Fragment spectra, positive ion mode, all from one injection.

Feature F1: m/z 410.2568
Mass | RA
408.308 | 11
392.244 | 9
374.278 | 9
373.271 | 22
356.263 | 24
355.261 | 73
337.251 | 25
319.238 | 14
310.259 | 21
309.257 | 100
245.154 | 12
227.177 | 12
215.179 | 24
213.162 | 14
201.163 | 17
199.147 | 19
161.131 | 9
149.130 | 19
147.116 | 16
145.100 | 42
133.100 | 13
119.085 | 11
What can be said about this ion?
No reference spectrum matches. Formula: undetermined. Low-mass fragments fit 161.131 C12H17+, 147.116 C11H15+, 145.100 C11H13+, 133.100 C10H13+, 119.085 C9H11+. Observed at 337 s.

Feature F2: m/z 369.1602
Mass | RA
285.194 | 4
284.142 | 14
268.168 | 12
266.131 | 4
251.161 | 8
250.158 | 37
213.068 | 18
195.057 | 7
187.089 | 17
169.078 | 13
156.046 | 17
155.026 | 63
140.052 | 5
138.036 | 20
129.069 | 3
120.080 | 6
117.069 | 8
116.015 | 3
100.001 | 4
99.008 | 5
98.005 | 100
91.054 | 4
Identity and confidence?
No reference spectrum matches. Formula: undetermined. Low-mass fragments fit 120.080 C8H10N+, 117.069 C9H9+. Observed at 316 s.

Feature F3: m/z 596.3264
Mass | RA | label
593.314 | 11 | 
555.264 | 17 | 
469.250 | 6 | C27H37N2O3S+
469.191 | 6 | 
468.249 | 6 | 
410.246 | 6 | 
344.173 | 15 | 
343.166 | 17 | 
304.174 | 14 | 
303.168 | 45 | C17H23N2O3+
284.140 | 10 | C13H22N3O2S+
251.106 | 6 | 
250.165 | 9 | C12H20N5O+
213.065 | 6 | 
204.086 | 5 | C9H10N5O+
181.104 | 25 | 
180.100 | 100 | C10H14NO2+
142.937 | 8 | 
129.100 | 5 | 
126.053 | 6 | 
124.075 | 14 | C7H10NO+
123.055 | 11 | C6H7N2O+
What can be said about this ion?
Likely formula C32H45N5O4S ([M+H]+, ion C32H46N5O4S+). This scan alone may not settle the call. (p = 0.80). Observed at 313 s.
Structure candidates for C32H45N5O4S [M+H]+, most likely first: CC(C)C(NC(=O)N(C)Cc1csc(C(C)(C)O)n1)C(=O)NC(Cc1ccccc1)CC(O)C(N)Cc1ccccc1 (0.40); CC(C)C1=NC(CN(C)C(=O)NC(C(=O)NC(Cc2ccccc2)CC(O)C(N)Cc2ccccc2)C(C)C)=CS1=O (0.03); other (0.57)

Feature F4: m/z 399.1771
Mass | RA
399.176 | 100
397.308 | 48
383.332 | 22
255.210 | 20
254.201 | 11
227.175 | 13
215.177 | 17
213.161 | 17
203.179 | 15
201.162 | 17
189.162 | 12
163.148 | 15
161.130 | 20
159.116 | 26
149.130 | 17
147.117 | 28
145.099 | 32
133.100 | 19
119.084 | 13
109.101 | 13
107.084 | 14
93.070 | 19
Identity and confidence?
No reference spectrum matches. Formula: undetermined. Low-mass fragments fit 163.148 C12H19+, 159.116 C12H15+, 147.117 C11H15+, 133.100 C10H13+, 109.101 C8H13+, 107.084 C8H11+, 93.070 C7H9+. Observed at 358 s.

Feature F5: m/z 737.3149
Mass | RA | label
427.186 | 6 | 
426.184 | 22 | 
365.167 | 4 | 
347.157 | 4 | 
313.139 | 7 | 
312.137 | 40 | 
294.126 | 6 | 
286.139 | 5 | 
285.145 | 16 | 
284.142 | 100 | 
266.131 | 15 | C13H20N3OS+
250.158 | 6 | 
214.071 | 4 | 
213.068 | 38 | 
195.058 | 6 | C9H11N2OS+
188.092 | 4 | 
187.089 | 40 | C8H15N2OS+
169.078 | 12 | C8H13N2S+
156.046 | 6 | C7H10NOS+
155.027 | 32 | C6H7N2OS+
138.036 | 3 | 
98.005 | 7 | C4H4NS+
Annotation?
Tentatively Hydroxy Ritonavir, CC(C)C(NC(=O)N(C)Cc1csc(C(C)(C)O)n1)C(=O)NC(Cc1ccccc1)CC(O)C(Cc1ccccc1)NC(=O)OCc1cncs1 (C37H48N6O6S2, [M+H]+). (p = 0.67). Observed at 318 s.
Structure candidates for C37H48N6O6S2 [M+H]+, most likely first: Hydroxy Ritonavir, CC(C)C(NC(=O)N(C)Cc1csc(C(C)(C)O)n1)C(=O)NC(Cc1ccccc1)CC(O)C(Cc1ccccc1)NC(=O)OCc1cncs1 (0.67); other (0.33)

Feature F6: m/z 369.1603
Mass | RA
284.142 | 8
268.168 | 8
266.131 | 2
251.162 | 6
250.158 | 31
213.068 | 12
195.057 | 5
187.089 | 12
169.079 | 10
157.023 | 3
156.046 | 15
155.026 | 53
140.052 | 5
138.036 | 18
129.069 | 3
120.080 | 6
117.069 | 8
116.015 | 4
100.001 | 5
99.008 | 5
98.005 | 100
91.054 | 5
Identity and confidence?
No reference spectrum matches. Formula: undetermined. Low-mass fragments fit 120.080 C8H10N+, 117.069 C9H9+. Observed at 317 s.

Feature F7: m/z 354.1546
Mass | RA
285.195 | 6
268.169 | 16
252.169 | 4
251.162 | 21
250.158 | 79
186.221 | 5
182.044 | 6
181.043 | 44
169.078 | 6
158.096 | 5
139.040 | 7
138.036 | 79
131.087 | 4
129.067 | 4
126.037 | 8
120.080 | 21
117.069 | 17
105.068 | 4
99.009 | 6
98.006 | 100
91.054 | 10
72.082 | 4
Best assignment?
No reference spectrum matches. Formula: undetermined. Low-mass fragments fit 158.096 C11H12N+, 120.080 C8H10N+, 117.069 C9H9+, 91.054 C7H7+. Observed at 341 s.

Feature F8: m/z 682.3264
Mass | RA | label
388.193 | 8 | 
387.188 | 44 | 
296.140 | 28 | 
294.128 | 16 | 
269.149 | 22 | 
268.147 | 100 | C13H22N3OS+
267.138 | 9 | C18H19O2+
266.131 | 57 | C13H20N3OS+
254.131 | 7 | C12H20N3OS+
250.159 | 14 | C18H20N+
197.072 | 68 | C9H13N2OS+
196.060 | 7 | 
195.059 | 38 | C5H11N2O6+
172.097 | 8 | 
171.094 | 61 | C8H15N2S+
170.081 | 7 | 
169.079 | 32 | C8H13N2S+
162.110 | 14 | 
157.076 | 7 | C10H9N2+
140.050 | 26 | 
138.038 | 9 | 
91.054 | 7 | C7H7+
Which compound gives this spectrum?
Likely formula C35H47N5O7S ([M+H]+, ion C35H48N5O7S+). (p = 0.90). Observed at 344 s.
Structure candidates for C35H47N5O7S [M+H]+, most likely first: CC(C)c1nc(CN(C)C(=O)NC(C(=O)NC(Cc2ccccc2)CC(O)C(Cc2ccccc2)NC(=O)OCC(=O)O)C(C)C)cs1 (in silico) (0.19); CC(C)c1nc(CN(C)C(=O)NC(C(=O)NC(Cc2ccccc2)C(O)CC(Cc2ccccc2)NC(=O)OCC(=O)O)C(C)C)cs1 (in silico) (0.04); other (0.77)

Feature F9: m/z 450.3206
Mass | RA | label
415.307 | 25 | C26H41NO3+•
414.299 | 88 | C26H40NO3+ loss of 2 H2O
400.327 | 19 | 
399.325 | 100 | 
340.271 | 19 | 
339.267 | 78 | C24H35O+
321.258 | 39 | 
253.194 | 19 | 
239.178 | 21 | C18H23+
227.178 | 23 | C17H23+
215.179 | 33 | C16H23+
213.163 | 27 | C16H21+
201.161 | 52 | 
199.146 | 17 | C15H19+
175.147 | 32 | C13H19+
161.132 | 20 | C12H17+
159.116 | 26 | C12H15+
158.080 | 27 | C7H12NO3+
149.131 | 23 | C11H17+
147.116 | 23 | C11H15+
145.100 | 22 | C11H13+
107.085 | 20 | C8H11+
Best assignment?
Composition C26H44NO5+; not identified further. (p = 1.00). Observed at 317 s.

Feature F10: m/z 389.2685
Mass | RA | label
356.265 | 24 | 
355.262 | 100 | 
337.257 | 12 | 
313.218 | 11 | 
309.254 | 12 | C23H33+ loss of CH4O4
247.169 | 11 | C16H23O2+
215.176 | 13 | 
213.161 | 15 | C16H21+
201.162 | 14 | C15H21+
199.148 | 20 | C15H19+
187.146 | 15 | C14H19+
175.146 | 13 | C13H19+
173.132 | 13 | C13H17+
161.131 | 17 | C12H17+
159.115 | 21 | C12H15+
147.116 | 17 | C11H15+
145.100 | 24 | C11H13+
135.116 | 16 | C10H15+
133.102 | 27 | 
131.085 | 11 | C10H11+
121.100 | 15 | C9H13+
107.085 | 20 | C8H11+
Which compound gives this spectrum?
Composition C24H37O4+; not identified further. (p = 1.00). Observed at 342 s.

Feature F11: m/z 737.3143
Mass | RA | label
507.242 | 3 | 
427.186 | 7 | 
426.183 | 25 | 
382.194 | 4 | 
365.167 | 4 | 
313.139 | 8 | 
312.136 | 44 | 
294.126 | 7 | 
286.140 | 5 | 
285.145 | 16 | 
284.142 | 100 | 
266.131 | 15 | C13H20N3OS+
250.158 | 6 | 
214.071 | 4 | 
213.068 | 35 | 
195.057 | 6 | C9H11N2OS+
188.092 | 4 | 
187.089 | 36 | C8H15N2OS+
169.078 | 11 | C8H13N2S+
156.046 | 5 | C7H10NOS+
155.026 | 27 | C6H7N2OS+
98.005 | 6 | C4H4NS+
Best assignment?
Tentatively Hydroxy Ritonavir, CC(C)C(NC(=O)N(C)Cc1csc(C(C)(C)O)n1)C(=O)NC(Cc1ccccc1)CC(O)C(Cc1ccccc1)NC(=O)OCc1cncs1 (C37H48N6O6S2, [M+H]+). (p = 0.67). Observed at 316 s.
Structure candidates for C37H48N6O6S2 [M+H]+, most likely first: Hydroxy Ritonavir, CC(C)C(NC(=O)N(C)Cc1csc(C(C)(C)O)n1)C(=O)NC(Cc1ccccc1)CC(O)C(Cc1ccccc1)NC(=O)OCc1cncs1 (0.67); other (0.33)

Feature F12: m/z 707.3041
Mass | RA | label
525.253 | 12 | 
481.262 | 23 | 
427.187 | 13 | 
426.184 | 43 | 
414.202 | 43 | 
396.192 | 21 | 
382.193 | 12 | 
365.166 | 16 | 
311.175 | 18 | 
296.141 | 36 | 
282.126 | 28 | 
269.151 | 14 | 
268.147 | 100 | C13H22N3OS+
254.131 | 38 | C12H20N3OS+
250.159 | 51 | 
197.073 | 62 | C9H13N2OS+
183.058 | 83 | C8H11N2OS+
171.094 | 45 | C8H15N2S+
169.079 | 22 | C8H13N2S+
157.079 | 20 | C7H13N2S+
140.052 | 55 | C7H10NS+
98.005 | 11 | C4H4NS+
What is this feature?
Likely formula C36H46N6O5S2 ([M+H]+, ion C36H47N6O5S2+). (p = 0.99). Observed at 338 s.
Structure candidates for C36H46N6O5S2 [M+H]+, most likely first: CC(C)c1nc(CNC(=O)NC(C(=O)NC(Cc2ccccc2)CC(O)C(Cc2ccccc2)NC(=O)OCc2cncs2)C(C)C)cs1 (0.26); CC(C)c1nc(CN(C)C(=O)NC(C(=O)NC(Cc2ccccc2)CC(O)C(Cc2ccccc2)NC(=O)Oc2cncs2)C(C)C)cs1 (in silico) (0.04); CC(C)c1nc(CNC(=O)NC(C(=O)NC(Cc2ccccc2)C(O)CC(Cc2ccccc2)NC(=O)OCc2cncs2)C(C)C)cs1 (in silico) (0.03); other (0.67)

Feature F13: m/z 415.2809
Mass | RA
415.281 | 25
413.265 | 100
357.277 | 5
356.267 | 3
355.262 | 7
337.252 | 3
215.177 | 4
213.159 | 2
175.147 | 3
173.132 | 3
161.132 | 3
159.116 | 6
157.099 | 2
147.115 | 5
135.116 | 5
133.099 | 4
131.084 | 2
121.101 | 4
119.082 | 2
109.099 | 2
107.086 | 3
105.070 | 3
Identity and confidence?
Composition C24H40NaO4+; not identified further. Observed at 357 s.

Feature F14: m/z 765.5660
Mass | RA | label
392.286 | 5 | 
391.283 | 18 | C24H39O4+
375.283 | 4 | 
374.277 | 20 | 
373.273 | 74 | C24H37O3+
359.285 | 3 | 
358.281 | 26 | 
357.278 | 100 | C24H37O2+
356.266 | 25 | 
355.262 | 93 | C24H35O2+
339.267 | 7 | C24H35O+
338.255 | 8 | 
337.252 | 28 | C24H33O+
321.256 | 3 | 
319.241 | 4 | C24H31+
261.184 | 5 | C17H25O2+
247.168 | 4 | 
243.209 | 3 | 
215.179 | 3 | 
195.137 | 4 | 
175.147 | 3 | 
147.116 | 3 | 
What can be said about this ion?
Tentative composition C48H77O7+. (p = 0.76). Observed at 332 s.

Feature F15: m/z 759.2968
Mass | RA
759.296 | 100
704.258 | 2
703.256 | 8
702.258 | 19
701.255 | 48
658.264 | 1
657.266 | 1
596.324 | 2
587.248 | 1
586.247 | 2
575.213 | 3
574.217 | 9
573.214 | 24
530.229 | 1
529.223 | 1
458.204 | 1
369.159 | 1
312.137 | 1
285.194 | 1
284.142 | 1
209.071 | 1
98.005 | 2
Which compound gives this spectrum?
Tentative composition C37H48N6NaO6S2+. (p = 0.84). Observed at 318 s.

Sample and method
Species: Homo sapiens
Mass spectrometer: maXis
Preparation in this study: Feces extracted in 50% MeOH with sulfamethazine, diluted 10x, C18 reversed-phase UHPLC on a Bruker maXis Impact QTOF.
Material: feces
Method: C18 RP-UHPLC, Bruker maXis Impact
Extract: 50% methanol
Clinical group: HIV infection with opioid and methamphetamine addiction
Treatment: no buffer
Data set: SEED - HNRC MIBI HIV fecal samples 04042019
